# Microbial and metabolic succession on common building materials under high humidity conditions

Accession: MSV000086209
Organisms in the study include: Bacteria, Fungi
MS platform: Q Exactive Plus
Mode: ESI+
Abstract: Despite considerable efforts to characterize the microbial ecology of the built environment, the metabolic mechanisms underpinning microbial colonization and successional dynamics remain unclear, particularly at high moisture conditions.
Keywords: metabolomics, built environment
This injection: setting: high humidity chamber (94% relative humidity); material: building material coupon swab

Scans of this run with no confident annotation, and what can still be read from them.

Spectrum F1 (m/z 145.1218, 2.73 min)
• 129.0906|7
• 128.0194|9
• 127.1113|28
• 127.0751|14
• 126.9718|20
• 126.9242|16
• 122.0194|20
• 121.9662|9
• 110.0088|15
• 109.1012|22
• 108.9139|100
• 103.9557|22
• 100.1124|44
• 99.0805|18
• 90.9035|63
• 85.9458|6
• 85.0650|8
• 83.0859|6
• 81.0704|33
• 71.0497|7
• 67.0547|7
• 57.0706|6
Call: Likely formula C8H16O2 ([M+H]+, ion C8H17O2+). Some main peaks are unassigned, so the spectrum may be mixed.

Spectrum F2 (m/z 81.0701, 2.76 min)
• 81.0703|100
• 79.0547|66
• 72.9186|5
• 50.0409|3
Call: The ion is C6H9+. This scan alone may not settle the call.

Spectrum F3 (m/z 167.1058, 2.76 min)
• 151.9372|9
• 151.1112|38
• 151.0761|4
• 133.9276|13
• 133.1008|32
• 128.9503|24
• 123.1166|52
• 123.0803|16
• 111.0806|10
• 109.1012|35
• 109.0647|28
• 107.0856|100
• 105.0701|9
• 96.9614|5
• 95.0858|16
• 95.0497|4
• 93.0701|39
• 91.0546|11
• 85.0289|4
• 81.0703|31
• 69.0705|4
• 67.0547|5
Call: Likely formula C10H14O2 ([M+H]+, ion C10H15O2+). Confidence 0.75.
Assigned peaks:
  67.0547: C5H7+
  69.0705: C5H9+
  81.0703: C6H9+
  85.0289: C4H5O2+
  91.0546: C7H7+
  93.0701: C7H9+
  95.0497: C6H7O+
  95.0858: C7H11+
  105.0701: C8H9+
  107.0856: C8H11+
  109.0647: C7H9O+
  109.1012: C8H13+
  111.0806: C7H11O+
  123.0803: C8H11O+
  123.1166: C9H15+
Chance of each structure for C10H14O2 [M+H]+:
  Nepetalactone, CC1=COC(=O)C2C(C)CCC12 (0.07)
  Wine lactone, CC1=CC2OC(=O)C(C)C2CC1 (0.04)
  something else (0.89)

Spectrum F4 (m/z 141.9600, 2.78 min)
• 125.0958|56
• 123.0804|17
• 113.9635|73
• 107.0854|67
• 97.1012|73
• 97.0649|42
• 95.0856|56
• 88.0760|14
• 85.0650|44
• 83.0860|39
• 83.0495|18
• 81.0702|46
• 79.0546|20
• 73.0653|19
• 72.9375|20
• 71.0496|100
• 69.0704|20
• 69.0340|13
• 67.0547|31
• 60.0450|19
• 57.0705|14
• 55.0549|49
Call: Unassigned.

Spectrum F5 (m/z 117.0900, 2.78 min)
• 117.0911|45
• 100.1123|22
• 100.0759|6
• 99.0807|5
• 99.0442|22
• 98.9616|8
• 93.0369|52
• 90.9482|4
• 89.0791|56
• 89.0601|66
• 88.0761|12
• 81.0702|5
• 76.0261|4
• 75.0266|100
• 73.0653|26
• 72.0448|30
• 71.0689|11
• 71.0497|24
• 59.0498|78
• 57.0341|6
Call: The ion is C6H13O2+. Some main peaks are unassigned, so the spectrum may be mixed.

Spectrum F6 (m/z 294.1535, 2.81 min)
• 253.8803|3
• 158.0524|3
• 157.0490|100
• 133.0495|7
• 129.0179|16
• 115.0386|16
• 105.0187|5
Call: [M+NH4]+ of C12H20O7, probably Triethyl citrate, CCOC(=O)CC(O)(CC(=O)OCC)C(=O)OCC. Class: Carboxylic acids and derivatives. Confidence 0.88.
Assigned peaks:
  105.0187: C3H5O4+
  115.0386: C5H7O3+
  129.0179: C5H5O4+
  133.0495: C5H9O4+
  157.0490: C7H9O4+
Chance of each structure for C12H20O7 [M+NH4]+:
  Triethyl citrate, CCOC(=O)CC(O)(CC(=O)OCC)C(=O)OCC (0.88)
  something else (0.12)

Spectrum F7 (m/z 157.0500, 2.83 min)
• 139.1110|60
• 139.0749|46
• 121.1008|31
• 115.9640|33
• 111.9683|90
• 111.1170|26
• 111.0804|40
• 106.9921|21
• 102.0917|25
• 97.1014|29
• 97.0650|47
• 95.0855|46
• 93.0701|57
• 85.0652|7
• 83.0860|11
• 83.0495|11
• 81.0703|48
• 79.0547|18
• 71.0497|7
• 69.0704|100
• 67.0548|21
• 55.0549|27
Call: Tentative composition C7H9O4+. This scan alone may not settle the call. Some main peaks are unassigned, so the spectrum may be mixed.

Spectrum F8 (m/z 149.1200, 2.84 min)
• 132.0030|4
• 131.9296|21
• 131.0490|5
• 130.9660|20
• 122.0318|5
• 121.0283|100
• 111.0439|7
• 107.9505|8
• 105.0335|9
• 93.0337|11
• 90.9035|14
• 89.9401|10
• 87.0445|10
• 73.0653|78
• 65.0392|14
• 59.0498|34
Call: Unassigned.

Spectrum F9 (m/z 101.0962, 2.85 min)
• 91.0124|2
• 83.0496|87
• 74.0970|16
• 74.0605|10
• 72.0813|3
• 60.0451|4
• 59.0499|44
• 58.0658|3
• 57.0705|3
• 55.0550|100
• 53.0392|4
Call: Likely formula C6H12O ([M+H]+, ion C6H13O+). Confidence 0.72.
Assigned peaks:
  55.0550: C4H7+
  59.0499: C3H7O+
Chance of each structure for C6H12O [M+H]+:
  Methyl isobutyl ketone, CC(=O)CC(C)C (0.46)
  something else (0.54)

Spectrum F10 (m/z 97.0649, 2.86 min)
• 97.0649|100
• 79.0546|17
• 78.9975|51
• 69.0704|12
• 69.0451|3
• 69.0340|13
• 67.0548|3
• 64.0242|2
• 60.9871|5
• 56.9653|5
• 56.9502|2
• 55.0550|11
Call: The ion is C6H9O+. This scan alone may not settle the call.

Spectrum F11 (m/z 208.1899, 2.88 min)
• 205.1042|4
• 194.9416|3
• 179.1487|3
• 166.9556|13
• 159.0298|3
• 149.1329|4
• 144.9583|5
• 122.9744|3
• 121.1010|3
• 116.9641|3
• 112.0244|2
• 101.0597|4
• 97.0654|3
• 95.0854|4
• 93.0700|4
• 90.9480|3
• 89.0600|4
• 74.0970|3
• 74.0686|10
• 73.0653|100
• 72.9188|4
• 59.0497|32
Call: Likely formula C10H22O3 ([M+NH4]+, ion C10H26NO3+). Class: Organooxygen compounds. Confidence 0.88.
Assigned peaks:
  59.0497: C3H7O+
  73.0653: C4H9O+
  95.0854: C7H11+
  101.0597: C5H9O2+

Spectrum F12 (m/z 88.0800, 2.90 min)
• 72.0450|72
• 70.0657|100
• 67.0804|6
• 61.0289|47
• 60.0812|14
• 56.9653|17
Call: Not annotated.

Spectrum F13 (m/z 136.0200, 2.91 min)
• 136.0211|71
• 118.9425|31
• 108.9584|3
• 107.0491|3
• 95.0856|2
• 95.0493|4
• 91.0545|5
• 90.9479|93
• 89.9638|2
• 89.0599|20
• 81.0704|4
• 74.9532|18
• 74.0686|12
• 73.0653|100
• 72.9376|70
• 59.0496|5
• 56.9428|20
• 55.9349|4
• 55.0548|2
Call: Not annotated.

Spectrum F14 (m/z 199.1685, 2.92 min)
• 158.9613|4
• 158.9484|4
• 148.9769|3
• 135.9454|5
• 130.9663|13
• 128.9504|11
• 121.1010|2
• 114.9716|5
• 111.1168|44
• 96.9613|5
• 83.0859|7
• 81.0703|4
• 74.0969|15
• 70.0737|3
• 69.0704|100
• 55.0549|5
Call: Likely formula C12H22O2 ([M+H]+, ion C12H23O2+). Confidence 0.89.
Assigned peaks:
  55.0549: C4H7+
  69.0704: C5H9+
  81.0703: C6H9+
  83.0859: C6H11+
  111.1168: C8H15+

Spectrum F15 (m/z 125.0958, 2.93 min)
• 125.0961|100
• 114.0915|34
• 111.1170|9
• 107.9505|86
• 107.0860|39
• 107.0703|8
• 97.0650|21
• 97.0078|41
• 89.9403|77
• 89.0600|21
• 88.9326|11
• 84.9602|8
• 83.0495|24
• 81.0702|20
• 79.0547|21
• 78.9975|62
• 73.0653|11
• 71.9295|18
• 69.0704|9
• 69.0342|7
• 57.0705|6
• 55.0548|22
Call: The ion is C8H13O+. This scan alone may not settle the call. Some main peaks are unassigned, so the spectrum may be mixed.

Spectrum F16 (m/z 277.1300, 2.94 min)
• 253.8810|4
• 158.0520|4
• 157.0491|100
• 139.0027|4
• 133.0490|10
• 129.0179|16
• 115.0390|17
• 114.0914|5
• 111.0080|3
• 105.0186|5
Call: By mass alone: 115.0390 C5H7O3+, 114.0914 C6H12NO+.

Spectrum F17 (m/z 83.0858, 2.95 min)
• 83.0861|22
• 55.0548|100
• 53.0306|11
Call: Likely formula C6H12O ([M+H-H2O]+, ion C6H11+). This scan alone may not settle the call. Confidence 0.84.
Assigned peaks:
  55.0548: C4H7+
  83.0861: C6H11+ precursor
Chance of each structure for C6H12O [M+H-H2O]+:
  2-HEXEN-1-OL, CCCC=CCO (0.19)
  Cyclohexanol, OC1CCCCC1 (0.06)
  1-hexen-3-ol, C=CC(O)CCC (0.05)
  something else (0.70)

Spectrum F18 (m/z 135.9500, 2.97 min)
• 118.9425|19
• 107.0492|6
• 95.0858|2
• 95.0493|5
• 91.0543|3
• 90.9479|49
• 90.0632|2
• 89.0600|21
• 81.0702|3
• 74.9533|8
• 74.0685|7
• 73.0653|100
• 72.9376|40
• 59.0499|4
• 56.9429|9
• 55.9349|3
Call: Not annotated.

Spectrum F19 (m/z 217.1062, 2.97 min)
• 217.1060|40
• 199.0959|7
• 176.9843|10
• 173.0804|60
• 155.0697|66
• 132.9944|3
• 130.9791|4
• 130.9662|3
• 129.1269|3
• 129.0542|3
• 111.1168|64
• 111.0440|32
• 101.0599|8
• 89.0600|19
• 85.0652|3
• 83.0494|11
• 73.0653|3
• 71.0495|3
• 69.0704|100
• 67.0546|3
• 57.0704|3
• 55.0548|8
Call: Likely formula C10H16O5 ([M+H]+, ion C10H17O5+). Confidence 0.88.
Assigned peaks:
  55.0548: C4H7+
  69.0704: C5H9+
  83.0494: C5H7O+
  89.0600: C4H9O2+
  101.0599: C5H9O2+
  111.0440: C6H7O2+
  111.1168: C8H15+
  155.0697: C8H11O3+
  173.0804: C8H13O4+
  199.0959: C10H15O4+
  217.1060: C10H17O5+ precursor
Chance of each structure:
  Lactone G (AA-DEG), O=C1CCCCC(=O)OCCOCCO1 as [M+H]+ (0.30)
  bis(2-hydroxyethyl) hexanedioate, O=C(CCCCC(=O)OCCO)OCCO as [M+H-H2O]+ (0.10)
  6-[2-(2-hydroxyethoxy)ethoxy]-6-oxohexanoic acid, O=C(O)CCCCC(=O)OCCOCCO as [M+H-H2O]+ (0.03)
  something else (0.57)

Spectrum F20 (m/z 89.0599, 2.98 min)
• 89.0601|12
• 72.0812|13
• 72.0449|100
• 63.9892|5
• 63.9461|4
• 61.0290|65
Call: Tentative composition C4H9O2+. This scan alone may not settle the call. Some main peaks are unassigned, so the spectrum may be mixed.

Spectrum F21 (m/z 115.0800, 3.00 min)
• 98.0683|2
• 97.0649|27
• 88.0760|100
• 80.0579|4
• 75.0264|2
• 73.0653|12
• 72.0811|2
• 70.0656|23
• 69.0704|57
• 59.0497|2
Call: Unknown.

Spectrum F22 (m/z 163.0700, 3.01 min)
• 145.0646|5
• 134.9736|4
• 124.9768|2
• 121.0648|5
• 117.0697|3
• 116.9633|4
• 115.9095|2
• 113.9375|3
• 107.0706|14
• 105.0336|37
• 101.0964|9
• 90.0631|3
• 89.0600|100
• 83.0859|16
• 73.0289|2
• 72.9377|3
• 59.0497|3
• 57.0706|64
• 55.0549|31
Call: By mass alone: 107.0706 C4H11O3+, 89.0600 C4H9O2+. Commonly read as 89.0600 (polyethylene glycol unit), though other structures fit.
